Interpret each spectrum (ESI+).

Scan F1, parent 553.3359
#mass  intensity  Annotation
127.0936  0.04
147.0798  0.10
171.0837  0.04
183.1532  0.09
211.1482  0.32  C16H19+
215.1420  0.14
227.1130  0.05
230.1176  0.04
244.1333  1.00
245.1339  0.15
272.1655  0.05  C17H22NO2+
292.2028  0.04
343.2004  0.04
385.2074  0.06
ID: Best ion formula, uncertain: C26H45N6O7+. Estimated probability 0.54. Observed at 150 s.
Ranked candidates for C26H44N6O7 [M+H]+: CC(C)CC(N)C(=O)N1CCCC1C(=O)NC(C(=O)N1CCCC1C(=O)NC(CCC(N)=O)C(=O)O)C(C)C: 22%; not listed: 78%

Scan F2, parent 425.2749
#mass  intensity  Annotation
116.0759  0.15
120.0811  0.03
126.0603  0.04
169.1379  0.53
170.1357  0.05
183.1535  0.37
184.1576  0.06
197.1331  0.43  C15H17+
198.1362  0.09
211.1481  1.00  C16H19+
212.1496  0.16
215.1433  0.15  C15H19O+
310.2157  0.09  C16H28N3O3+
312.1962  0.08
ID: Ion C21H37N4O5+, likely [M+H]+ of C21H36N4O5; structure open. This scan alone may not settle the call. Estimated probability 0.84. Observed at 170 s.
Ranked candidates for C21H36N4O5 [M+H]+: CC(C)CC(N)C(=O)N1CCCC1C(=O)NC(C(=O)N1CCCC1C(=O)O)C(C)C (in silico): 12%; CCC(C)C(N)C(=O)N1CCCC1C(=O)NC(C(=O)N1CCCC1C(=O)O)C(C)C (in silico): 4%; not listed: 84%

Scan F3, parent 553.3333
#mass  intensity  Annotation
155.1176  0.03
183.1193  0.08
195.1142  0.04  C10H15N2O2+
196.1215  0.03
200.1438  0.20  C14H18N+
211.1479  0.03
228.1413  0.06  C15H18NO+
229.1590  0.74  C16H21O+
230.1597  0.14
326.2110  1.00
327.2096  0.25
ID: [M+H]+ of C26H44N6O7; a weak lead is CCC(C)C(NC(=O)C(N)CC(N)=O)C(=O)N1CCCC1C(=O)N1CCCC1C(=O)NC(CC(C)C)C(=O)O or something close to it. Likely class: Polypeptides. Estimated probability 0.51. Observed at 188 s.
Ranked candidates for C26H44N6O7 [M+H]+: CCC(C)C(NC(=O)C(N)CC(N)=O)C(=O)N1CCCC1C(=O)N1CCCC1C(=O)NC(CC(C)C)C(=O)O: 8%; CC(C)CC(NC(=O)C1CCCN1C(=O)C1CCCN1C(=O)C(NC(=O)C(N)CCC(N)=O)C(C)C)C(=O)O (in silico): 7%; CCC(C)C(NC(=O)C1CCCN1C(=O)C1CCCN1C(=O)C(NC(=O)C(N)CC(N)=O)C(C)CC)C(=O)O (in silico): 4%; not listed: 81%

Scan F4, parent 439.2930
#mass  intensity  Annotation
98.0625  0.03
116.0751  0.10
126.0579  0.02
183.1536  0.77
184.1552  0.07
195.1150  0.03
211.1484  1.00  C16H19+
212.1515  0.13
229.1582  0.25
230.1607  0.04
255.1716  0.02
324.2307  0.07  C17H30N3O3+
326.2089  0.16  C16H28N3O4+
327.2138  0.04
ID: Ion C22H39N4O5+, likely [M+H]+ of C22H38N4O5; structure open. Likely class: Polypeptides. This scan alone may not settle the call. Estimated probability 0.85. Observed at 190 s.
Ranked candidates for C22H38N4O5 [M+H]+: CCC(C)C(N)C(=O)N1CCCC1C(=O)NC(CC(C)C)C(=O)N1CCCC1C(=O)O (in silico): 6%; CC(C)CC(N)C(=O)N1CCCC1C(=O)NC(CC(C)C)C(=O)N1CCCC1C(=O)O (in silico): 5%; CCC(C)C(NC(=O)C1CCCN1C(=O)C(N)CC(C)C)C(=O)N1CCCC1C(=O)O (in silico): 3%; not listed: 86%

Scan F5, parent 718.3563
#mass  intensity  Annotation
120.0856  0.03
147.0807  0.05  C10H11O+
155.1205  0.04  C8H15N2O+
203.1261  0.10  C6H15N6O2+
217.1358  0.04
231.1209  0.11
244.1345  0.52
245.1356  0.11
324.1599  0.03
341.1875  1.00
342.1897  0.17
378.1925  0.03
404.1700  0.03
488.2549  0.05
ID: Best ion formula, uncertain: C34H52N7O8S+. Estimated probability 0.58. Observed at 197 s.

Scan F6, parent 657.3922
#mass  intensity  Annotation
171.1545  0.09
197.1339  0.04
199.1486  0.12  C15H19+
200.1516  0.02
263.1429  0.50
264.1456  0.09
296.2004  0.03
298.2148  0.03
360.1939  1.00
361.1978  0.19
362.2008  0.02
459.2578  0.02
ID: [M+H]+ of C34H52N6O7; probably CC(C)C(N)C(=O)NC(C(=O)NC(C(=O)N1CCCC1C(=O)N1CCCC1C(=O)NC(Cc1ccccc1)C(=O)O)C(C)C)C(C)C or a near isomer. Likely class: Polypeptides. Estimated probability 0.72. Observed at 216 s.
Ranked candidates for C34H52N6O7 [M+H]+: CC(C)C(N)C(=O)NC(C(=O)NC(C(=O)N1CCCC1C(=O)N1CCCC1C(=O)NC(Cc1ccccc1)C(=O)O)C(C)C)C(C)C: 72%; not listed: 28%

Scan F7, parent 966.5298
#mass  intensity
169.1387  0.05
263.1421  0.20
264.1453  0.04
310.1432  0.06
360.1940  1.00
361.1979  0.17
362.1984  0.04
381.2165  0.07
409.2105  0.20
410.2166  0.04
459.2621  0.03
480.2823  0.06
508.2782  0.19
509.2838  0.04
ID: Best ion formula, uncertain: C48H72N9O12+. This scan alone may not settle the call. Estimated probability 0.73. Observed at 250 s.

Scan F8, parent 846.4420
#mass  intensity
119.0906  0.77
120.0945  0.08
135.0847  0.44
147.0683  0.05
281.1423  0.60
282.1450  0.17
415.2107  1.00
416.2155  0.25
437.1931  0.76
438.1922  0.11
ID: Best ion formula, uncertain: C48H64NO12+. Another ion of the same compound would help confirm this. Estimated probability 0.70. Observed at 367 s.

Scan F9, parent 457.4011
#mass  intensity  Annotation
116.0757  0.15
158.0845  0.12
282.2883  0.05
313.2764  0.07  C19H37O3+
380.3173  0.29  C23H42NO3+
381.3233  0.06
398.3259  0.58  C23H44NO4+
399.3307  0.18
457.3989  1.00  C26H53N2O4+ precursor
ID: Ion formula C26H53N2O4+; adduct and structure open. This scan alone may not settle the call. Estimated probability 0.93. Observed at 417 s.

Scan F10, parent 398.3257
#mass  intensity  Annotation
98.0645  0.07
128.0763  0.04
138.1329  0.09
156.0685  0.04
166.1283  0.08
184.1379  0.30
185.1375  0.06
212.1322  0.07
230.1432  0.03
284.2576  0.04
352.3246  1.00  C22H42NO2+
353.3293  0.19
398.3276  0.14  C23H44NO4+ precursor
ID: Best ion formula, uncertain: C23H44NO4+. Estimated probability 0.75. Observed at 431 s.

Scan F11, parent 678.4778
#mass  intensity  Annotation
121.0690  0.10
133.0894  0.15
135.0853  0.05
147.0844  0.08
165.0939  0.10  C10H13O2+
177.1177  0.14
209.1214  0.07
247.2087  0.77  C17H27O+
248.2111  0.14
273.2247  0.09  C19H29O+
291.2333  1.00  C19H31O2+
292.2376  0.16
335.2552  0.05
535.4649  0.05  C30H63O7+
ID: Best ion formula, uncertain: C35H68NO11+. This scan alone may not settle the call. Estimated probability 0.72. Observed at 455 s.
Ranked candidates for C35H64O11 [M+NH4]+: CCCCCCCCCc1ccc(OCCOCCOCCOCCOCCOCCOCCOCCOCCOCCO)cc1: 17%; CCCCCCC(C)(C)c1ccc(OCCOCCOCCOCCOCCOCCOCCOCCOCCOCCO)cc1: 10%; not listed: 73%

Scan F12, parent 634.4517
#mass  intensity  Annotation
121.0691  0.12
133.0906  0.14
135.0860  0.06
147.0842  0.09
165.0952  0.11
177.1173  0.11
209.1219  0.10
247.2083  1.00  C17H27O+ (piece *CCOc1ccc(CCCCCCCCC)cc1)
248.2131  0.19
273.2237  0.07  C19H29O+
291.2337  0.98  C19H31O2+ (piece *CCOCCOc1ccc(CCCCCCCCC)cc1)
292.2379  0.21
317.2457  0.06  C21H33O2+
335.2567  0.05  C21H35O3+ (piece *CCOCCOCCOc1ccc(CCCCCCCCC)cc1)
ID: [M+NH4]+ of C33H60O10, probably Nonoxynol-9, CCCCCCCCCc1ccc(OCCOCCOCCOCCOCCOCCOCCOCCOCCO)cc1. Likely class: Phenol ethers. Estimated probability 0.72. Observed at 457 s.
Ranked candidates for C33H60O10 [M+NH4]+: Nonoxynol-9, CCCCCCCCCc1ccc(OCCOCCOCCOCCOCCOCCOCCOCCOCCO)cc1: 72%; CCC(C)CCC(CC)c1ccc(OCCOCCOCCOCCOCCOCCOCCOCCOCCO)cc1: 7%; CCCCCCC(C)(C)c1ccc(OCCOCCOCCOCCOCCOCCOCCOCCOCCO)cc1: 5%; CCC(C)CC(C)(CC)c1ccc(OCCOCCOCCOCCOCCOCCOCCOCCOCCO)cc1: 4%; not listed: 12%

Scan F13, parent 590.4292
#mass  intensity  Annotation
121.0709  0.18
133.0897  0.10
147.0855  0.11
163.1145  0.08  C11H15O+
165.0932  0.16  C10H13O2+
177.1211  0.13
209.1218  0.10
221.1440  0.06
247.2086  1.00  C17H27O+
248.2142  0.18
273.2258  0.07  C19H29O+
291.2351  0.98  C19H31O2+
292.2404  0.19
335.2570  0.06
ID: [M+NH4]+ of C31H56O9; best candidate, uncertain: CCCCCCCCCc1ccc(OCCOCCOCCOCCOCCOCCOCCOCCO)cc1. Estimated probability 0.63. Observed at 460 s.
Ranked candidates for C31H56O9 [M+NH4]+: CCCCCCCCCc1ccc(OCCOCCOCCOCCOCCOCCOCCOCCO)cc1: 63%; CCCCC(CCCC)c1ccc(OCCOCCOCCOCCOCCOCCOCCOCCO)cc1: 3%; not listed: 34%

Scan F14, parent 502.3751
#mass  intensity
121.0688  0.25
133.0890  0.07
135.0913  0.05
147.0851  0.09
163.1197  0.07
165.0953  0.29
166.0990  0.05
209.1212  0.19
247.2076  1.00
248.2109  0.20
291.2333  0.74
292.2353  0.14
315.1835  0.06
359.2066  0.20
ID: Ion C27H52NO7+, likely [M+NH4]+ of C27H48O7; structure open. Observed at 463 s.

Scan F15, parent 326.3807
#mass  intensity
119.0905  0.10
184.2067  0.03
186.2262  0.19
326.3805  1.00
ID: [M]+ of C22H48N: Didecyl-dimethylammonium, CCCCCCCCCC[N+](C)(C)CCCCCCCCCC, or an isomer much like it. Observed at 484 s.

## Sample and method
Sample origin: Xanthomonas retroflexus and Paenibacillus amylolyticus
Mass spectrometer: microTOF LC
Study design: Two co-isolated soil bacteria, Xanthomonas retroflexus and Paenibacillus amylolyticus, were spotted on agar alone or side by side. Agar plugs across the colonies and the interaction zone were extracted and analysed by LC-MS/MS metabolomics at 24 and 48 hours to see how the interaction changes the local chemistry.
Run details: treatment: co-culture interaction zone; medium: 50% tryptic soy agar; extract: pooled methanol, butanol and ethyl acetate; time: 24 h
Dataset: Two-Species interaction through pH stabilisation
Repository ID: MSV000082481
